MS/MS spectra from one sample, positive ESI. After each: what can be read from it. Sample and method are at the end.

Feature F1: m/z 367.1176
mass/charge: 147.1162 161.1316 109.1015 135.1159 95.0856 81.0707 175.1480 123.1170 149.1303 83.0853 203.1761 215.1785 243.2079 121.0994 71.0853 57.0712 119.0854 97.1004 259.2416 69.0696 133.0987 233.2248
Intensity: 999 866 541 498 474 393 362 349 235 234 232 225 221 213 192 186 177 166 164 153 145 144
Ranked ion formulas (unconfirmed): C21H19O6+, score 0.64; C13H23N2O8S+, score 0.10. Under C21H19O6+: fragments: 119.0854 C9H11+, 95.0856 C7H11+, 83.0853 C6H11+, 81.0707 C6H9+, 71.0853 C5H11+, 69.0696 C5H9+. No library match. RT = 22.6 min

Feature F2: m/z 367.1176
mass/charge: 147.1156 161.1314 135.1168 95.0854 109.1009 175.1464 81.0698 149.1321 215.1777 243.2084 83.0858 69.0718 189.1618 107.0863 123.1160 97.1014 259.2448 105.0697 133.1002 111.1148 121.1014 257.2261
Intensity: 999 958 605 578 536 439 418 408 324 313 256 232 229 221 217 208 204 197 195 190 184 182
Ranked ion formulas (unconfirmed): C21H19O6+, score 0.54. Under C21H19O6+: assigned ions: 133.1002 C10H13+, 121.1014 C9H13+, 105.0697 C8H9+, 95.0854 C7H11+, 83.0858 C6H11+, 81.0698 C6H9+. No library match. RT = 22.6 min

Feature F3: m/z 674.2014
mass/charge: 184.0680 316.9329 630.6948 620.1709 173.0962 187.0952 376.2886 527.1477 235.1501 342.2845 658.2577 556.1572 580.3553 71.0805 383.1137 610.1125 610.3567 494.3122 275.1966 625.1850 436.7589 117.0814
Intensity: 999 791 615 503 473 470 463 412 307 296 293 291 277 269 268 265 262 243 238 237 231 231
Mass differences fit 3 H2O to 620.1709. Formula: undetermined. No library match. RT = 22.6 min

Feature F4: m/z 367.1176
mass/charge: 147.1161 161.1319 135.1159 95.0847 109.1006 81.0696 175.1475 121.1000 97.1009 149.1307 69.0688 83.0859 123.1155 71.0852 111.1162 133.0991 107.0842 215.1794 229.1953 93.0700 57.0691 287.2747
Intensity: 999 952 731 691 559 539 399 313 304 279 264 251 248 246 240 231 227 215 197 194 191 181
Ranked ion formulas (unconfirmed): C21H19O6+, score 0.71. Under C21H19O6+: fragment formulas: 121.1000 C9H13+, 107.0842 C8H11+, 95.0847 C7H11+, 93.0700 C7H9+, 83.0859 C6H11+, 81.0696 C6H9+, 71.0852 C5H11+, 69.0688 C5H9+, 57.0691 C4H9+. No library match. RT = 22.7 min

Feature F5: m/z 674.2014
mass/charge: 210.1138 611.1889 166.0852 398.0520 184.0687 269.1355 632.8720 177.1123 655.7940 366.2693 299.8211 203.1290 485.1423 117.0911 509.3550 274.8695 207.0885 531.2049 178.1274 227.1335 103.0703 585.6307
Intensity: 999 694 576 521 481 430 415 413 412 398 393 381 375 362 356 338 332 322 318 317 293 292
Low-mass fragments fit 117.0911 C6H13O2+. Formula: undetermined. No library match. RT = 22.7 min

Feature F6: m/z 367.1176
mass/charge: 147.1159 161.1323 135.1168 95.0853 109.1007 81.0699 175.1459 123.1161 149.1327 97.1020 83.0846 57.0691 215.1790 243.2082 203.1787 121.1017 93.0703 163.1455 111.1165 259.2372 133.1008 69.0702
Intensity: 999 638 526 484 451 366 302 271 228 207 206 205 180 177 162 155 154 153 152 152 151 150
Ranked ion formulas (unconfirmed): C21H19O6+, score 0.64. Under C21H19O6+: fragment formulas: 133.1008 C10H13+, 121.1017 C9H13+, 95.0853 C7H11+, 93.0703 C7H9+, 83.0846 C6H11+, 81.0699 C6H9+, 69.0702 C5H9+, 57.0691 C4H9+. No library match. RT = 22.7 min

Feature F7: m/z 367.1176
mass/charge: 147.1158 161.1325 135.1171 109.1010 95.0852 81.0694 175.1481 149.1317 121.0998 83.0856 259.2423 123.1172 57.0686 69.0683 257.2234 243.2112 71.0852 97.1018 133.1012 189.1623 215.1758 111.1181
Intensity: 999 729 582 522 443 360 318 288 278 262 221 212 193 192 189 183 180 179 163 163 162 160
Ranked ion formulas (unconfirmed): C21H19O6+, score 0.66. Top candidate: [M+H]+ of C21H18O6. Under C21H19O6+: main product ions: 133.1012 C10H13+, 95.0852 C7H11+, 83.0856 C6H11+, 81.0694 C6H9+, 71.0852 C5H11+. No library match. RT = 22.8 min

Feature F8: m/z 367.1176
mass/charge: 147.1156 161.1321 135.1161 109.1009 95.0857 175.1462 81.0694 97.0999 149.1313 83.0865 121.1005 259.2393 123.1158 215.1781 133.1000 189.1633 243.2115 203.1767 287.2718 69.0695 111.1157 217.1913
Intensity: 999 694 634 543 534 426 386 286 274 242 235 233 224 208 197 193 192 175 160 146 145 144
Ranked ion formulas (unconfirmed): C21H19O6+, score 0.58; C22H23OS2+, score 0.12. Under C21H19O6+: main product ions: 133.1000 C10H13+, 121.1005 C9H13+, 95.0857 C7H11+, 81.0694 C6H9+, 69.0695 C5H9+. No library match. RT = 22.8 min

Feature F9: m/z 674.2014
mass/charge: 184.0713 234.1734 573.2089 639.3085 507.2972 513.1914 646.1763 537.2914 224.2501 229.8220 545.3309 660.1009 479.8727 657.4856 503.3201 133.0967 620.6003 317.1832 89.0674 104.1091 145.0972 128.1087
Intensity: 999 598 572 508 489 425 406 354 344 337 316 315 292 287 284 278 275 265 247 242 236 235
Low-mass fragments fit 133.0967 C5H13N2O2+. Formula: undetermined. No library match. RT = 22.9 min

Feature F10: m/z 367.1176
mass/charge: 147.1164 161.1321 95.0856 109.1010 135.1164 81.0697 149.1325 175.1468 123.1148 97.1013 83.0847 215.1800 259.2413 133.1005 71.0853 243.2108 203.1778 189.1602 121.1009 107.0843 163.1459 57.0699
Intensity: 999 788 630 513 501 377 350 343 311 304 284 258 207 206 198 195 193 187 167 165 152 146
Ranked ion formulas (unconfirmed): C21H19O6+, score 0.57; C13H23N2O8S+, score 0.10. Under C21H19O6+: fragment formulas: 133.1005 C10H13+, 121.1009 C9H13+, 107.0843 C8H11+, 95.0856 C7H11+, 83.0847 C6H11+, 81.0697 C6H9+, 71.0853 C5H11+, 57.0699 C4H9+. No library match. RT = 22.9 min

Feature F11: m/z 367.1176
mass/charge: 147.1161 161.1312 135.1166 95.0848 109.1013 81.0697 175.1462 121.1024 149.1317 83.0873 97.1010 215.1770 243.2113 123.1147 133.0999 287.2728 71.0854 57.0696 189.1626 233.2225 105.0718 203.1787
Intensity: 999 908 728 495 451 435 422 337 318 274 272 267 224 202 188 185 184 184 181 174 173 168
Low-mass fragments fit 161.1312 C12H17+, 149.1317 C11H17+, 147.1161 C11H15+, 135.1166 C10H15+, 133.0999 C10H13+, 109.1013 C8H13+, 97.1010 C7H13+, 95.0848 C7H11+, 81.0697 C6H9+, 71.0854 C5H11+, 57.0696 C4H9+. Formula: undetermined. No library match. RT = 23.0 min

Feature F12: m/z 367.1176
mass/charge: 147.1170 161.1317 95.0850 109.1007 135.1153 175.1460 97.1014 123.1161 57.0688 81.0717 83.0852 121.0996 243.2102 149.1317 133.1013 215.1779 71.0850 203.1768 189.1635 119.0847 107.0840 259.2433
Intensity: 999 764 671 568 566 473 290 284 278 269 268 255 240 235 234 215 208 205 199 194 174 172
Ranked ion formulas (unconfirmed): C21H19O6+, score 0.53; C22H23OS2+, score 0.09. Under C21H19O6+: assigned ions: 133.1013 C10H13+, 119.0847 C9H11+, 95.0850 C7H11+, 83.0852 C6H11+, 71.0850 C5H11+, 57.0688 C4H9+. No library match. RT = 23.0 min

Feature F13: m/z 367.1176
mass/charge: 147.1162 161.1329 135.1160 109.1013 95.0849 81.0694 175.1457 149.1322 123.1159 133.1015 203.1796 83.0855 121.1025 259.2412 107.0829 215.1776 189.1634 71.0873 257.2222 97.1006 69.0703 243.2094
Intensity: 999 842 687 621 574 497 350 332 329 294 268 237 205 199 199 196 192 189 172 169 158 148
Low-mass fragments fit 161.1329 C12H17+, 149.1322 C11H17+, 147.1162 C11H15+, 135.1160 C10H15+, 133.1015 C10H13+, 123.1159 C9H15+, 109.1013 C8H13+, 97.1006 C7H13+, 95.0849 C7H11+, 83.0855 C6H11+, 81.0694 C6H9+, 69.0703 C5H9+. Formula: undetermined. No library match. RT = 23.1 min

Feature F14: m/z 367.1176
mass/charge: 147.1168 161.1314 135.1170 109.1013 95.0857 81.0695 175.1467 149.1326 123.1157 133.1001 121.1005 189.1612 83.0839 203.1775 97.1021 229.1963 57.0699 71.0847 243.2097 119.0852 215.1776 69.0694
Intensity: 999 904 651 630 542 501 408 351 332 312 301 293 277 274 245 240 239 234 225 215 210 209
Ranked ion formulas (unconfirmed): C21H19O6+, score 0.59. Under C21H19O6+: assigned ions: 133.1001 C10H13+, 121.1005 C9H13+, 119.0852 C9H11+, 95.0857 C7H11+, 81.0695 C6H9+, 71.0847 C5H11+, 69.0694 C5H9+, 57.0699 C4H9+. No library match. RT = 23.1 min

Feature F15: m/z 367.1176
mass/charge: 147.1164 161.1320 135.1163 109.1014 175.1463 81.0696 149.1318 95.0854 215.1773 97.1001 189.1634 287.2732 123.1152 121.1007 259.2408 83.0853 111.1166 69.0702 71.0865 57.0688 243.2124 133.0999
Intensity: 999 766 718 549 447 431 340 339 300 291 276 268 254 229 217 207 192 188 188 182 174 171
Low-mass fragments fit 161.1320 C12H17+, 149.1318 C11H17+, 147.1164 C11H15+, 135.1163 C10H15+, 121.1007 C9H13+, 111.1166 C8H15+, 109.1014 C8H13+, 97.1001 C7H13+, 95.0854 C7H11+, 83.0853 C6H11+, 81.0696 C6H9+, 69.0702 C5H9+, 57.0688 C4H9+. Ranked ion formulas (unconfirmed): C21H19O6+, score 0.48. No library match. RT = 23.2 min

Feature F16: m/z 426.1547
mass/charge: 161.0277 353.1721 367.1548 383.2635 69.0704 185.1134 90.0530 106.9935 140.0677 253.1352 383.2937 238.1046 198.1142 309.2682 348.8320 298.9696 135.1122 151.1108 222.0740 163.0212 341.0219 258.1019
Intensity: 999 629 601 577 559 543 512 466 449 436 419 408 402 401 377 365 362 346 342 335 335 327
Low-mass fragments fit 135.1122 C5H15N2O2+, 69.0704 C5H9+. Formula: undetermined. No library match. RT = 23.2 min

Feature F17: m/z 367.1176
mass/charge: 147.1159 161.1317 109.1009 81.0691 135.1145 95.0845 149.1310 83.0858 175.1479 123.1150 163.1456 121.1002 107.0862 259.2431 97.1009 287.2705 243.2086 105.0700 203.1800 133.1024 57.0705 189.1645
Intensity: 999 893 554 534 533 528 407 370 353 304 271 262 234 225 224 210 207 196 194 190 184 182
Low-mass fragments fit 161.1317 C12H17+, 147.1159 C11H15+, 121.1002 C9H13+, 109.1009 C8H13+, 107.0862 C8H11+, 105.0700 C8H9+, 97.1009 C7H13+, 95.0845 C7H11+, 83.0858 C6H11+, 81.0691 C6H9+, 57.0705 C4H9+. Formula: undetermined. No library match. RT = 23.3 min

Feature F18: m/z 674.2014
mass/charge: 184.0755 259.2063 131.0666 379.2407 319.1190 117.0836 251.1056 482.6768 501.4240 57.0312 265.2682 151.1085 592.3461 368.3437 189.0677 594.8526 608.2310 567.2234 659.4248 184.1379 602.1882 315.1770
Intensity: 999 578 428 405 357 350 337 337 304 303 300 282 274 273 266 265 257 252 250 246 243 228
Formula: undetermined. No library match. RT = 23.3 min

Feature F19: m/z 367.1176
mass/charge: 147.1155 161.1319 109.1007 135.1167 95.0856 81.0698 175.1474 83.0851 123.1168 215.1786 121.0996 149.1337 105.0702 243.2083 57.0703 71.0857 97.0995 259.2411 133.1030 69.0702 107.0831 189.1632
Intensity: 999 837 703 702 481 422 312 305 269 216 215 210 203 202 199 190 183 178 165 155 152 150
Ranked ion formulas (unconfirmed): C21H19O6+, score 0.63. Under C21H19O6+: fragments: 105.0702 C8H9+, 95.0856 C7H11+, 83.0851 C6H11+, 81.0698 C6H9+, 71.0857 C5H11+, 69.0702 C5H9+, 57.0703 C4H9+. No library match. RT = 23.3 min

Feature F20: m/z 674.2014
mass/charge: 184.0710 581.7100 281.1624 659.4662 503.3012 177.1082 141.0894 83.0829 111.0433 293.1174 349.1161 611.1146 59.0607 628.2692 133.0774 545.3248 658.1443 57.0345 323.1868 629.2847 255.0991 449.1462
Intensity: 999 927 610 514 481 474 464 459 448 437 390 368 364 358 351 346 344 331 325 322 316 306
Low-mass fragments fit 59.0607 C2H7N2+. Formula: undetermined. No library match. RT = 23.3 min

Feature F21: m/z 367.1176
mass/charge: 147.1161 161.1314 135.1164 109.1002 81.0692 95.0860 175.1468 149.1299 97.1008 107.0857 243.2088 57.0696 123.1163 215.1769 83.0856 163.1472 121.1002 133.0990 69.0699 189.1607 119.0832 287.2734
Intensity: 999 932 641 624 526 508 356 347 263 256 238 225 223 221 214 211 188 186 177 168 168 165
Ranked ion formulas (unconfirmed): C21H19O6+, score 0.70. Under C21H19O6+: peaks explained: 121.1002 C9H13+, 107.0857 C8H11+, 95.0860 C7H11+, 83.0856 C6H11+, 81.0692 C6H9+, 69.0699 C5H9+, 57.0696 C4H9+. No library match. RT = 23.4 min

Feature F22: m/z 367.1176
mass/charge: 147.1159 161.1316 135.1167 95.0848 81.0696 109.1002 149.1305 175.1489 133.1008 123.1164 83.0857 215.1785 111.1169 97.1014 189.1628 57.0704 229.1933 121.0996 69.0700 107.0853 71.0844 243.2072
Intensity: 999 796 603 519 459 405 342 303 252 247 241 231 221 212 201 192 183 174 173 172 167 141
Low-mass fragments fit 161.1316 C12H17+, 147.1159 C11H15+, 135.1167 C10H15+, 133.1008 C10H13+, 123.1164 C9H15+, 111.1169 C8H15+, 109.1002 C8H13+, 107.0853 C8H11+, 97.1014 C7H13+, 95.0848 C7H11+, 83.0857 C6H11+, 81.0696 C6H9+, 71.0844 C5H11+, 69.0700 C5H9+, 57.0704 C4H9+. Ranked ion formulas (unconfirmed): C22H23OS2+, score 0.16. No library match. RT = 23.5 min

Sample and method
Sample origin: Homo sapiens
Instrument: 6520 Quadrupole Time-of-Flight LC/MS
Preparation in this study: Curcumin incubated with human liver microsomes in vitro; analysed by LC-QTOF MS on an Agilent 6520.
Study design: In vitro metabolism of curcumin by human liver microsomes, analysed by LC-MS to detect curcumin metabolites.
Treatment: curcumin
Setting: in vitro incubation
Material: human liver microsomes
Title: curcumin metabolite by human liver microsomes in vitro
Tags: curcumin, metabolite
